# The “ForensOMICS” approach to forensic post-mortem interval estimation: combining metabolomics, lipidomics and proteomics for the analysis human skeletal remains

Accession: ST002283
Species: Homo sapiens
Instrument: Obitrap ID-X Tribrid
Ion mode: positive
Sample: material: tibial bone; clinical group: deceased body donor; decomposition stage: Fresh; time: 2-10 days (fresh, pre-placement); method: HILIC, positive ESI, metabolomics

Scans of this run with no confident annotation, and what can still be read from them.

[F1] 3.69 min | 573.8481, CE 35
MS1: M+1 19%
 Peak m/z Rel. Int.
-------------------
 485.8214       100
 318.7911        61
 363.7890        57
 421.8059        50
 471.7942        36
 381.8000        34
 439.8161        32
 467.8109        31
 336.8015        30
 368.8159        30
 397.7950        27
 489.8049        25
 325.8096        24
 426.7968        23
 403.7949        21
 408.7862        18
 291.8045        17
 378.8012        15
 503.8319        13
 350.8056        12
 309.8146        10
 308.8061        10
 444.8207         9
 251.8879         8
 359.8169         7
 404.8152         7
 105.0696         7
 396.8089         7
Reads as inorganic or metal-containing ion. Confidence 0.80.

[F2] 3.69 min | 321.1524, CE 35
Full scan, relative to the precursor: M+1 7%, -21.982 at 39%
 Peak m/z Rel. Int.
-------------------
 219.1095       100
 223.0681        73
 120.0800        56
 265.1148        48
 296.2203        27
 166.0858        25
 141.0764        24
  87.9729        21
C13H22N4NaO4+; most likely C13H22N4O4 as [M+Na]+. No structure assigned. Another ion of the same compound would help confirm this. Confidence 0.90.
Fragment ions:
265.1148 = C11H18N2NaO4+ (C2H4N2 lost)
223.0681 = C8H12N2NaO4+ (C5H10N2 lost)
219.1095 = C10H16N2NaO2+
166.0858 = C9H12NO2+
141.0764 = C5H9N4O+
120.0800 = C8H10N+

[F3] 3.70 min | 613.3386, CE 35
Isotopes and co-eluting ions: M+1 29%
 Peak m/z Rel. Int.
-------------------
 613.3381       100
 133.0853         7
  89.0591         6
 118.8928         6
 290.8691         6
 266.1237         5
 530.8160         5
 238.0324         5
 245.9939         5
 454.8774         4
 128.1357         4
Tentative composition C26H54NaO14+. A better scan would help confirm this.

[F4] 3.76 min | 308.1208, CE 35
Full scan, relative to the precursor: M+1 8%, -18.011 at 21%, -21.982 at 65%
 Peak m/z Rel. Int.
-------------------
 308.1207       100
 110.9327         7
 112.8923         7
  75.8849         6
Composition C12H19N3NaO5+; not identified further. Another ion of the same compound would help confirm this.

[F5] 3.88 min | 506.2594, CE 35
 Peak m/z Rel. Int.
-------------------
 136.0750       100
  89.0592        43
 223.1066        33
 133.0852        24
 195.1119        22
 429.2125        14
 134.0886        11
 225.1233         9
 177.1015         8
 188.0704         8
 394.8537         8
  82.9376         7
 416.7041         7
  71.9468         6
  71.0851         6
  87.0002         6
Tentative composition C24H36N5O7+. Confidence 0.54. The spectrum may be mixed.
Fragment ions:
223.1066 = C11H15N2O3+
195.1119 = C10H15N2O2+
188.0704 = C11H10NO2+
177.1015 = C10H13N2O+
136.0750 = C8H10NO+
71.0851 = C5H11+

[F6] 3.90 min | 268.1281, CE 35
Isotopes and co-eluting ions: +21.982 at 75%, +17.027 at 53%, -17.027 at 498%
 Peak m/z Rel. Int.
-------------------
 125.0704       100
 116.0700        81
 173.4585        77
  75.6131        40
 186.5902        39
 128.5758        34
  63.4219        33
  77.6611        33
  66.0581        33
Tentative composition C12H18N3O4+. Another ion of the same compound would help confirm this. Much of the strong signal is not assigned to this ion.

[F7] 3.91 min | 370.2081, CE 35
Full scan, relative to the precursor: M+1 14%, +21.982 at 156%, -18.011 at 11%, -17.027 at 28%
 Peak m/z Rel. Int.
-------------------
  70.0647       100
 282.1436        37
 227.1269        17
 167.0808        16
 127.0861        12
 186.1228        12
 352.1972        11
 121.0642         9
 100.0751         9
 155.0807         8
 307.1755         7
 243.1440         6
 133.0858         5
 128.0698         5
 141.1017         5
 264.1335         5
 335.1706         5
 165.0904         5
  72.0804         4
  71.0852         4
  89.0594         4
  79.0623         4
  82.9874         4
Mass differences fit H2O to 352.1972. Formula: undetermined. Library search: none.

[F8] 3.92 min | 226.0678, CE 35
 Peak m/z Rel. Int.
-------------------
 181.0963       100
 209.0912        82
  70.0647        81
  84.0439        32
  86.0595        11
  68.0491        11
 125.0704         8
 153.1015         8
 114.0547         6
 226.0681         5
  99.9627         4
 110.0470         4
Formula: undetermined. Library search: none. The spectrum may be mixed.

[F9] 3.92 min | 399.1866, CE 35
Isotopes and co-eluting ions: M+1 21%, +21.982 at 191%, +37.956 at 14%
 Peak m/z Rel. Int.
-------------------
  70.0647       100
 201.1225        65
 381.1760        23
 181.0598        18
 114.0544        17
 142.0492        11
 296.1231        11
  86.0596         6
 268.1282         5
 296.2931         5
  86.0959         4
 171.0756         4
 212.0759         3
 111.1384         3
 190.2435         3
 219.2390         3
C17H27N4O7+; most likely C17H26N4O7 as [M+H]+. No structure assigned. Likely class: Polypeptides. A better scan would help confirm this. Confidence 0.77.
Fragment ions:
381.1760 = C17H25N4O6+ (H2O lost)
296.1231 = C13H18N3O5+
268.1282 = C12H18N3O4+
201.1225 = C9H17N2O3+
181.0598 = C8H9N2O3+
142.0492 = C6H8NO3+
114.0544 = C5H8NO2+
86.0596 = C4H8NO+
70.0647 = C4H8N+

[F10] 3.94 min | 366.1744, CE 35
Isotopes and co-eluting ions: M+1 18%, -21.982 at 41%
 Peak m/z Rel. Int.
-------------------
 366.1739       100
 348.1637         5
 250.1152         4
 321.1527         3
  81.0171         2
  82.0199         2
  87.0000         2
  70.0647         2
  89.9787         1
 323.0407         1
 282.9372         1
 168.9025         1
Mass differences fit H2O to 348.1637, CH3NO to 321.1527. Formula: undetermined. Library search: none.

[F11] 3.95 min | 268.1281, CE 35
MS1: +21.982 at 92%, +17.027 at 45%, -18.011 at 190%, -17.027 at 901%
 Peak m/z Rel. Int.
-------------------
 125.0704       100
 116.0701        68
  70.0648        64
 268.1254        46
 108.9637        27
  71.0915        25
Tentative composition C12H18N3O4+. Likely class: Carboxylic acids and derivatives. Confidence 0.62.
Fragment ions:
268.1254 = C12H18N3O4+ (precursor)
125.0704 = C6H9N2O+
116.0701 = C5H10NO2+
70.0648 = C4H8N+

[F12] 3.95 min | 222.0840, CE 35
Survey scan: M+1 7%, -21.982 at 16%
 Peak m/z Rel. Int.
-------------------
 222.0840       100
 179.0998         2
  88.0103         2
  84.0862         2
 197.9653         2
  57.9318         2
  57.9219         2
Composition C8H13N3NaO3+; not identified further. Another ion of the same compound would help confirm this.

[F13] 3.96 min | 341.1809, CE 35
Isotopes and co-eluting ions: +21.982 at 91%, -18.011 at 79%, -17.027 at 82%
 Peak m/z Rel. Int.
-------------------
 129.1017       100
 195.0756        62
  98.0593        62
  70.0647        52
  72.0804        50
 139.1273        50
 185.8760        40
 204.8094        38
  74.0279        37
Tentative composition C15H25N4O5+. Another ion of the same compound would help confirm this. Confidence 0.73.
Fragment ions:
195.0756 = C9H11N2O3+
129.1017 = C6H13N2O+
98.0593 = C5H8NO+
72.0804 = C4H10N+
70.0647 = C4H8N+

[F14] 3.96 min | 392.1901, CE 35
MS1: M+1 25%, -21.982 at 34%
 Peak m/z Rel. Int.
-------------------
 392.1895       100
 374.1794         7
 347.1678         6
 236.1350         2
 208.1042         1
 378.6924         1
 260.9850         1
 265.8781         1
Mass differences fit H2O to 374.1794, CH3NO to 347.1678. Formula: undetermined. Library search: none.

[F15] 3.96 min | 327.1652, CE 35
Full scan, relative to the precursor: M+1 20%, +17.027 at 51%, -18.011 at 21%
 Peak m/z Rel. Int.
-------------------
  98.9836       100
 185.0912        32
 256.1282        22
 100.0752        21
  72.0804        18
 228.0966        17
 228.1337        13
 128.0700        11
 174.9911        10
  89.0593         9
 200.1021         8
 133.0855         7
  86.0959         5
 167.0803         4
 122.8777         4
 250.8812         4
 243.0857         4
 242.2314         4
Formula: undetermined. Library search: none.

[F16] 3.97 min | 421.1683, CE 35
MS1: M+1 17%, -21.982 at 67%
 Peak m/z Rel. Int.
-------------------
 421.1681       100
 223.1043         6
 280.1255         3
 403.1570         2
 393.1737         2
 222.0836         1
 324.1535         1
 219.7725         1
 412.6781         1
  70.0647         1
C17H26N4NaO7+; most likely C17H26N4O7 as [M+Na]+. No structure assigned. Another ion of the same compound would help confirm this. Confidence 0.77.
Fragment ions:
421.1681 = C17H26N4NaO7+ (precursor)
403.1570 = C17H24N4NaO6+ (H2O lost)
393.1737 = C16H26N4NaO6+ (CO lost)
324.1535 = C15H22N3O5+ (C2H4NNaO2 lost)
280.1255 = C11H19N3NaO4+
223.1043 = C9H16N2NaO3+
222.0836 = C8H13N3NaO3+
70.0647 = C4H8N+

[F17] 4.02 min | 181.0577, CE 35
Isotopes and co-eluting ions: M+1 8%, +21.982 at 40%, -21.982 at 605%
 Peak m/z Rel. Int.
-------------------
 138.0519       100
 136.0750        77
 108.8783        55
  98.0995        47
Composition C6H10N2NaO3+; not identified further. Another ion of the same compound would help confirm this. Much of the strong signal is not assigned to this ion.

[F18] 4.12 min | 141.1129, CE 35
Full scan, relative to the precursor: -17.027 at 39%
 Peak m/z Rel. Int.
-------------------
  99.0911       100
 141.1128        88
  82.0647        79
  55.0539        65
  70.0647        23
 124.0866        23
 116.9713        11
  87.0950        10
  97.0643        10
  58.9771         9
Tentatively 2-(4-cyanobutyl)guanidine, N#CCCCCN=C(N)N (C6H12N4, [M+H]+). Confidence 0.67.
Chance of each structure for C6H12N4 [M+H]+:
2-(4-cyanobutyl)guanidine, N#CCCCCN=C(N)N 0.67
none of these 0.33
Fragment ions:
141.1128 = C6H13N4+ (precursor)
124.0866 = C6H10N3+ (NH3 lost)
99.0911 = C5H11N2+ (CH2N2 lost)
82.0647 = C5H8N+ (CH5N3 lost)
70.0647 = C4H8N+ (C2H5N3 lost)
55.0539 = C4H7+ (C2H6N4 lost)

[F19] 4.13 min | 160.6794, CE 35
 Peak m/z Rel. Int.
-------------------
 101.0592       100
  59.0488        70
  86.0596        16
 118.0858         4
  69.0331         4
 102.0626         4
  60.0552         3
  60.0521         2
Formula: undetermined. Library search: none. The spectrum may be mixed.
